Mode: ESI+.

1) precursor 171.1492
55.0546: 7 C4H7+ | 72.0447: 74 C3H6NO+ loss of C6H13N | 83.0856: 16 C6H11+ loss of C3H8N2O | 89.0710: 92 C3H9N2O+ loss of C6H10 | 92.0494: 4 C6H6N+ loss of C3H13NO | 130.9662: 10 | 148.9778: 13 | 171.1493: 100 precursor
Result: Likely formula C9H18N2O ([M+H]+, ion C9H19N2O+). (p = 0.89). Retention time: 3.6 min.
Chance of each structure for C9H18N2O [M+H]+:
  3-Cyclohexyl-1,1-dimethylurea, CN(C)C(=O)NC1CCCCC1, p=0.28
  other, p=0.72

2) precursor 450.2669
107.0857: 11 C8H11+ | 121.1012: 12 C9H13+ | 126.0220: 56 C2H8NO3S+ | 133.1013: 11 C10H13+ | 135.1168: 51 C10H15+ | 147.1169: 70 C11H15+ | 149.1326: 32 C11H17+ | 161.1326: 100 C12H17+ | 163.1117: 12 C11H15O+ | 175.1483: 12 C13H19+ | 177.1274: 26 C12H17O+ | 208.0641: 25 C7H14NO4S+ | 325.2518: 21 C23H33O+ | 450.2678: 48 precursor
Result: [M+H-2H2O]+ of C25H43NO6S; a weak lead is CC(CC(=O)NCCS(=O)(=O)O)C1CCC2C3C(O)CC4CC(O)CCC4(C)C3CCC12C or something close to it. (p = 0.68). Retention time: 3.8 min.

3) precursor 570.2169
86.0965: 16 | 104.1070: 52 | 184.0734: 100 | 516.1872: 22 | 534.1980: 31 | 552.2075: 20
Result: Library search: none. Formula candidates: C30H38NO6P2+, score 0.58; C26H36NO13+, score 0.32. Assuming C30H38NO6P2+: fragment formulas: 552.2075 C30H36NO5P2+, 534.1980 C30H34NO4P2+, 516.1872 C30H32NO3P2+, 104.1070 C5H14NO+, 86.0965 C5H12N+. Neutral losses: H2O to 552.2075. Retention time: 3.8 min.

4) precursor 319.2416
93.0699: 2 C7H9+ | 109.1008: 2 C8H13+ | 159.1172: 5 C12H15+ | 181.1003: 3 C14H13+ | 195.1161: 2 C15H15+ | 197.1330: 2 C15H17+ | 209.1321: 14 C16H17+ | 211.1477: 6 C16H19+ | 223.1483: 14 C17H19+ loss of C7H12 | 237.1636: 6 C18H21+ loss of C6H10 | 249.1631: 2 C19H21+ loss of C5H10 | 263.1792: 9 C20H23+ loss of C4H8 | 277.1945: 2 C21H25+ loss of C3H6 | 319.2420: 100 precursor
Result: Tentative composition C24H31+. A better scan would help confirm this. (p = 0.65). Retention time: 3.8 min.

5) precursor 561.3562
126.0220: 100 C2H8NO3S+ | 159.1171: 8 C12H15+ | 161.1328: 7 C12H17+ | 208.0635: 8 C7H14NO4S+ | 319.2428: 10 | 337.2524: 23 C16H37N2O3S+ | 355.2613: 14 | 462.2673: 29 C26H40NO4S+ loss of C2H13NO3 | 480.2767: 29 C26H42NO5S+ loss of C2H11NO2 | 481.2810: 4 | 492.4034: 9
Result: Tentative composition C28H53N2O7S+. (p = 0.68). Retention time: 3.8 min.
Chance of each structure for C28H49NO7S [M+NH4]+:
  CCC1C(O)C2C3CCC(C(C)CCC(=O)NCCS(=O)(=O)O)C3(C)CC(O)C2C2(C)CCC(O)CC12, p=0.10
  COC1(OC)CCC2(C)C(CC(O)C3C2CCC2(C)C(C(C)CCC(=O)NCCS(=O)(=O)O)CCC32)C1 (in silico), p=0.06
  other, p=0.84

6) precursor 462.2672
126.0220: 100 C2H8NO3S+ | 133.1012: 11 C10H13+ | 147.1168: 17 C11H15+ | 159.1169: 40 C12H15+ | 161.1325: 30 C12H17+ | 173.1326: 13 C13H17+ | 175.1481: 13 C13H19+ | 185.1327: 18 C14H17+ | 199.1482: 20 C15H19+ | 208.0639: 24 C7H14NO4S+ | 213.1638: 20 C16H21+ | 319.2419: 30 C24H31+ | 337.2522: 43 C24H33O+ | 462.2672: 47 precursor
Result: Tentative composition C26H40NO4S+. (p = 0.64). Retention time: 3.9 min.

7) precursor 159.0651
55.9348: 13 | 57.0340: 100 C3H5O+ | 61.0288: 15 C2H5O2+ loss of C5H6O2 | 72.0445: 14 | 72.9374: 6 | 90.9479: 7 | 97.0074: 7 | 117.9594: 18 | 125.0026: 15 | 128.9509: 8 | 131.0856: 19 | 135.9447: 8 | 146.9612: 15 | 159.0652: 52 precursor
Result: Tentative composition C7H11O4+. (p = 0.74). Retention time: 3.9 min.
Chance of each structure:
  Glyceryl diacetate, CC(=O)OCC(CO)OC(C)=O as [M+H-H2O]+, p=0.18
  [(E)-3-acetyloxyprop-2-enyl] acetate, CC(=O)OC=CCOC(C)=O as [M+H]+, p=0.04
  2-acetyloxyprop-1-enyl acetate, CC(=O)OC=C(C)OC(C)=O as [M+H]+, p=0.03
  other, p=0.75

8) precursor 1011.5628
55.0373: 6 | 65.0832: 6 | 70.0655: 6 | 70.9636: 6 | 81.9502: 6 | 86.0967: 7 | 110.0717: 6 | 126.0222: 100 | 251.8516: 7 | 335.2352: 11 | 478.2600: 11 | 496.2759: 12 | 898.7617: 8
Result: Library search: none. No confident formula. Small ions: 110.0717 C5H8N3+, 86.0967 C5H12N+, 70.0655 C4H8N+. Retention time: 4.0 min.

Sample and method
Source: Mus musculus
MS platform: Q Exactive
Method: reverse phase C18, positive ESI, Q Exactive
Extract: methanol-water (1:1)
Project: ABX 3D Mouse Plates 1-16
